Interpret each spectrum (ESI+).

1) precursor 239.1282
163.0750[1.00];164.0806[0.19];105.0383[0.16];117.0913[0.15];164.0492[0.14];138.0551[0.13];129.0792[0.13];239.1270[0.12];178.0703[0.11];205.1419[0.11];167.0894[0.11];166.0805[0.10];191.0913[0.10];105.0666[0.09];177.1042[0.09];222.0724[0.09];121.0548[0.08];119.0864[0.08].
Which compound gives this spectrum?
C13H19O4+; most likely C13H18O4 as [M+H]+. No structure assigned. Class: Benzene and substituted derivatives. This scan alone may not settle the call. Estimated probability 0.93. Observed at 1.3 min.
Annotated peaks: m/z 117.0913 C6H13O2+; m/z 119.0864 C9H11+; m/z 163.0750 C10H11O2+; m/z 239.1270 C13H19O4+ precursor
Chance of each structure for C13H18O4 [M+H]+: 1-(2-hydroxypropoxy)propan-2-yl benzoate, CC(O)COCC(C)OC(=O)c1ccccc1: 0.17; 1-(1-hydroxypropan-2-yloxy)propan-2-yl benzoate, CC(CO)OCC(C)OC(=O)c1ccccc1: 0.08; 2-(2-hydroxypropoxy)propyl benzoate, CC(O)COC(C)COC(=O)c1ccccc1: 0.08; 3-(3-hydroxypropoxy)propyl benzoate, O=C(OCCCOCCCO)c1ccccc1: 0.05; 2-(1-hydroxypropan-2-yloxy)propyl benzoate, CC(CO)OC(C)COC(=O)c1ccccc1: 0.04; none of these: 0.58

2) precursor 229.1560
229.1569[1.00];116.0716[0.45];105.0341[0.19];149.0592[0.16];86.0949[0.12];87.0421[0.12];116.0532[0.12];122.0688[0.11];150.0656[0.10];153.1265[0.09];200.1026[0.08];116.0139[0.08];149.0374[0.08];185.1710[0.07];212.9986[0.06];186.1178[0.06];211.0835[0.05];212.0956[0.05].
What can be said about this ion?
Small ions: 116.0716 C5H10NO2+. Observed at 1.4 min.

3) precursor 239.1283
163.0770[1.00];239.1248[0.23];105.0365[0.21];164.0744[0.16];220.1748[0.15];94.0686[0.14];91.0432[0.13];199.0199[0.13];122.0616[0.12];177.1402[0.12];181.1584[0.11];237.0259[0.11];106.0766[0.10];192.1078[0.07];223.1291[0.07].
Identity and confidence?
The ion is C13H19O4+. This scan alone may not settle the call. Observed at 1.4 min.

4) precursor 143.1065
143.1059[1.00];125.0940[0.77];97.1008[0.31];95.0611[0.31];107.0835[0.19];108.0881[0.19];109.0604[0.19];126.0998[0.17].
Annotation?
The ion is C8H15O2+. This scan alone may not settle the call. Observed at 1.4 min.

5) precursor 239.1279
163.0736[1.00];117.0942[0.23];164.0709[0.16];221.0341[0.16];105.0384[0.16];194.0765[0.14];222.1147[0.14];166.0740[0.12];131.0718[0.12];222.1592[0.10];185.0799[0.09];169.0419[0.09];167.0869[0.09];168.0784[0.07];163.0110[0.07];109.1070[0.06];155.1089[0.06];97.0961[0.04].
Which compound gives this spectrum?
The ion is C13H19O4+. This scan alone may not settle the call. Much of the strong signal is not assigned to this ion. Observed at 1.3 min.

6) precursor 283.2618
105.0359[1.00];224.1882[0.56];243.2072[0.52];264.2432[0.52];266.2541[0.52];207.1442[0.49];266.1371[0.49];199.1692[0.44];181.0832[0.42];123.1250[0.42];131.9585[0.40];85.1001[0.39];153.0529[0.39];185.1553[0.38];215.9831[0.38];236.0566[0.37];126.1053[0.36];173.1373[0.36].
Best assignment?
Ion formula probably C18H35O2+. This scan alone may not settle the call. Much of the strong signal is not assigned to this ion. Observed at 1.2 min.

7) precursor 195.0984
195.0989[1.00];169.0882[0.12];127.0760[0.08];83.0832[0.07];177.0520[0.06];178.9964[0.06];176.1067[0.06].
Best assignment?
Ion formula probably C9H16NaO3+. This scan alone may not settle the call. Observed at 1.3 min.

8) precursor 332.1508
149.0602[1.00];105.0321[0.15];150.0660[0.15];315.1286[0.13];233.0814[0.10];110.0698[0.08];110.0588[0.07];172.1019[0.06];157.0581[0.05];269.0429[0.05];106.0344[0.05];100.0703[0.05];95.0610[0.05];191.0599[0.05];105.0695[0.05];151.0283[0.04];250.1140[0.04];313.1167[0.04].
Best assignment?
The ion is C18H22NO5+. This scan alone may not settle the call. Estimated probability 0.97. Observed at 1.5 min.
Annotated peaks: m/z 105.0321 C7H5O+; m/z 105.0695 C8H9+; m/z 110.0588 C6H8NO+; m/z 149.0602 C9H9O2+; m/z 233.0814 C13H13O4+

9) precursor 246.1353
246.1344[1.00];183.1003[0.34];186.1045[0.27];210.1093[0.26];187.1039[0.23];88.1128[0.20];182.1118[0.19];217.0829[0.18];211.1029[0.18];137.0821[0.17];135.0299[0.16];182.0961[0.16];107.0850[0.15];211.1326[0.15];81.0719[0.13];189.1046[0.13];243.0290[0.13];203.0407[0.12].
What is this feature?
Ion formula probably C11H20NO5+. This scan alone may not settle the call. Observed at 1.4 min.

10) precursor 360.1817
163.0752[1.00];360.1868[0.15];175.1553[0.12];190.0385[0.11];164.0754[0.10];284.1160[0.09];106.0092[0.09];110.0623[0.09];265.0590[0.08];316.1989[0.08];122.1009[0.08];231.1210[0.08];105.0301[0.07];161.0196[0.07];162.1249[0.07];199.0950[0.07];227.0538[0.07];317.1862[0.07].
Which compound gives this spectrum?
Ion formula probably C20H26NO5+. This scan alone may not settle the call. Estimated probability 0.74. Observed at 1.5 min.
Annotated peaks: m/z 163.0752 C10H11O2+; m/z 199.0950 C10H15O4+; m/z 231.1210 C11H19O5+

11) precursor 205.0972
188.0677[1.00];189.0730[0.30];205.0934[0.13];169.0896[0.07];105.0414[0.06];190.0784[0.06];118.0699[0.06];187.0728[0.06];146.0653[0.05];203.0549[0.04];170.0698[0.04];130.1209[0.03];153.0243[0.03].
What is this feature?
The ion is C11H13N2O2+. This scan alone may not settle the call. Observed at 1.2 min.

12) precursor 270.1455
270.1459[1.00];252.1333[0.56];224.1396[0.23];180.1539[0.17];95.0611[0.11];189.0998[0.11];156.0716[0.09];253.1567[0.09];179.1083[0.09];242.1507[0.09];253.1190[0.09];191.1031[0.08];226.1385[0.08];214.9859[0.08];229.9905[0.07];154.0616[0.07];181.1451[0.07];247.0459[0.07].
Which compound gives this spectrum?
Neutral losses: NH3 to 253.1190, CO to 242.1507, CH2O2 to 224.1396. Candidate ion formulas, none certain: C12H20N3O4+ 0.61. If right, neutral C12H19N3O4, [M+H]+. Assuming C12H20N3O4+: assigned ions: 253.1190 C12H17N2O4+, 252.1333 C12H18N3O3+, 242.1507 C11H20N3O3+, 224.1396 C11H18N3O2+, 191.1031 C7H15N2O4+, 179.1083 C11H15O2+, 154.0616 C6H8N3O2+, 95.0611 C5H7N2+. Observed at 1.5 min.

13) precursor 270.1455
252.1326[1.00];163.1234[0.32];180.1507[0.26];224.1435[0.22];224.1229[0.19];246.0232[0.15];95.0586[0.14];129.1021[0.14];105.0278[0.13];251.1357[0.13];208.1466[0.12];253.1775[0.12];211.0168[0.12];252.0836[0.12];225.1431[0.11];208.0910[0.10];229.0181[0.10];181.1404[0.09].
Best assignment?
Candidate ion formulas, none certain: C12H20N3O4+ 0.46. Observed at 1.5 min.

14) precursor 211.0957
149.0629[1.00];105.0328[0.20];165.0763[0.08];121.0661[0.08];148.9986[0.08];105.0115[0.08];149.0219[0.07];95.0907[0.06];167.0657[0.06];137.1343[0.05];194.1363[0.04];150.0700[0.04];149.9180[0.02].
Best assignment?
The ion is C11H15O4+. This scan alone may not settle the call. Much of the strong signal is not assigned to this ion. Observed at 1.4 min.

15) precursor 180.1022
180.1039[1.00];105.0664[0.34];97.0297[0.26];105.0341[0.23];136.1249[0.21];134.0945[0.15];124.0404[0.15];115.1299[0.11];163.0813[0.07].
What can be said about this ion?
The ion is C10H14NO2+. This scan alone may not settle the call. Observed at 1.3 min.

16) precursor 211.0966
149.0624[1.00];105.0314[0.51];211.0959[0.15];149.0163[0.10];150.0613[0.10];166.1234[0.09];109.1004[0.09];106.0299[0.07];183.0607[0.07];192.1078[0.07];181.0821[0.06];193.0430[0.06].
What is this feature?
The ion is C11H15O4+. This scan alone may not settle the call. Much of the strong signal is not assigned to this ion. Observed at 1.4 min.

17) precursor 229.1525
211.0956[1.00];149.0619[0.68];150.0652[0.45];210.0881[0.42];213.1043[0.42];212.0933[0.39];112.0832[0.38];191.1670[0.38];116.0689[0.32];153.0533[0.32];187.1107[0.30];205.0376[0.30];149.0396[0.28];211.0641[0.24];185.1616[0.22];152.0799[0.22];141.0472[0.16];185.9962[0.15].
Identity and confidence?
Small ions: 116.0689 C5H10NO2+. Observed at 1.2 min.

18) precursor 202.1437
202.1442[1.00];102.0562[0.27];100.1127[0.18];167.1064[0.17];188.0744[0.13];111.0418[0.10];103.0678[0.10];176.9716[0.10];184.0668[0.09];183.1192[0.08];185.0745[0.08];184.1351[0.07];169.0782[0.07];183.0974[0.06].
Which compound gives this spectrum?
Ion formula probably C10H20NO3+. Observed at 1.3 min.

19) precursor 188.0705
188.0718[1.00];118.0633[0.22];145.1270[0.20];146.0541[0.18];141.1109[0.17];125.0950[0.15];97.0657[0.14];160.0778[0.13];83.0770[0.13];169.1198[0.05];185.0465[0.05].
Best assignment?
Ion formula probably C11H10NO2+. This scan alone may not settle the call. Observed at 1.3 min.

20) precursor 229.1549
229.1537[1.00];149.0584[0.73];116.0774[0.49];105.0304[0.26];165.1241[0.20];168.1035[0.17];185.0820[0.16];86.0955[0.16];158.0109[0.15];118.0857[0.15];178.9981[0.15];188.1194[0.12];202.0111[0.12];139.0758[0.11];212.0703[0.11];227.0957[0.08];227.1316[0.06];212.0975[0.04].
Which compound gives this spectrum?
Small ions: 118.0857 C5H12NO2+, 86.0955 C5H12N+. Commonly read as 86.0955 (leucine or isoleucine immonium), though other structures fit. Observed at 1.4 min.

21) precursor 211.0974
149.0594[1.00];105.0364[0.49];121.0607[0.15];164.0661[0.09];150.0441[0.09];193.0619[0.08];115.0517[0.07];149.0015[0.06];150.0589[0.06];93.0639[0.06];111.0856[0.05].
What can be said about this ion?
Likely 2-(2-Hydroxyethoxy)ethyl benzoate, O=C(OCCOCCO)c1ccccc1 (C11H14O4, [M+H]+). Class: Benzene and substituted derivatives. This scan alone may not settle the call. Estimated probability 0.76. Observed at 1.5 min.
Annotated peaks: m/z 149.0594 C9H9O2+ (piece *CCOC(=O)c1ccccc1)
Chance of each structure for C11H14O4 [M+H]+: 2-(2-Hydroxyethoxy)ethyl benzoate, O=C(OCCOCCO)c1ccccc1: 0.76; none of these: 0.24

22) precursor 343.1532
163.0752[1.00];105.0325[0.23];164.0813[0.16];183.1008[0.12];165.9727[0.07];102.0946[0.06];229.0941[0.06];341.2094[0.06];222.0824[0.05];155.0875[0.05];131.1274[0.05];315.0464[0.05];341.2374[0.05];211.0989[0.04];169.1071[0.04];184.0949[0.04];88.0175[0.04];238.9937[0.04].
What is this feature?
Tentatively Di(propylene glycol) dibenzoate, CC(COCC(C)OC(=O)c1ccccc1)OC(=O)c1ccccc1 (C20H22O5, [M+H]+). Class: Benzene and substituted derivatives. Estimated probability 0.54. Observed at 1.5 min.
Annotated peaks: m/z 105.0325 C7H5O+; m/z 163.0752 C10H11O2+; m/z 183.1008 C10H15O3+; m/z 211.0989 C11H15O4+
Chance of each structure for C20H22O5 [M+H]+: Di(propylene glycol) dibenzoate, CC(COCC(C)OC(=O)c1ccccc1)OC(=O)c1ccccc1: 0.54; 2-(2-benzoyloxypropoxy)propyl benzoate, CC(COC(=O)c1ccccc1)OCC(C)OC(=O)c1ccccc1: 0.20; 3-(3-benzoyloxypropoxy)propyl benzoate, O=C(OCCCOCCCOC(=O)c1ccccc1)c1ccccc1: 0.06; 2-(1-benzoyloxypropan-2-yloxy)propyl benzoate, CC(COC(=O)c1ccccc1)OC(C)COC(=O)c1ccccc1: 0.06; none of these: 0.14

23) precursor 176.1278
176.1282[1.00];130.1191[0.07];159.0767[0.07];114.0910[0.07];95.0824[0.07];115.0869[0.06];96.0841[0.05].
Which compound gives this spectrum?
Ion formula probably C8H18NO3+. Observed at 1.2 min.

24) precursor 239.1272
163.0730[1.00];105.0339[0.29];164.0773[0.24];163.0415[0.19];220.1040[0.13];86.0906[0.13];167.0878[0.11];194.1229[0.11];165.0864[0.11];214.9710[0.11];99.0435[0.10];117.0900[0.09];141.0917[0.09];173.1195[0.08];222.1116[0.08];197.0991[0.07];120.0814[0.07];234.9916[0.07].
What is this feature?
The ion is C13H19O4+. This scan alone may not settle the call. Much of the strong signal is not assigned to this ion. Observed at 1.3 min.

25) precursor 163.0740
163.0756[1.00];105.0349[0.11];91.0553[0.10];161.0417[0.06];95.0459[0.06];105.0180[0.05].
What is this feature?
Ion formula probably C10H11O2+. This scan alone may not settle the call. Estimated probability 0.86. Observed at 1.2 min.
Annotated peaks: m/z 91.0553 C7H7+; m/z 105.0349 C7H5O+; m/z 163.0756 C10H11O2+ precursor
Chance of each structure for C10H10O2 [M+H]+: 1-(7-methoxycyclohepta-1,3,4,6-tetraen-1-yl)ethanone, COC1=CC=C=CC=C1C(C)=O: 0.21; Benzoylacetone, CC(=O)CC(=O)c1ccccc1: 0.13; Allyl benzoate, C=CCOC(=O)c1ccccc1: 0.11; none of these: 0.55

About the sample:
Source: Homo sapiens
Instrument: maXis
Sample: treatment: decomposition of donor body outdoors; method: reverse phase C18, positive ESI, maXis II; clinical group: deceased; material: skin swab; extract: 80% methanol
Data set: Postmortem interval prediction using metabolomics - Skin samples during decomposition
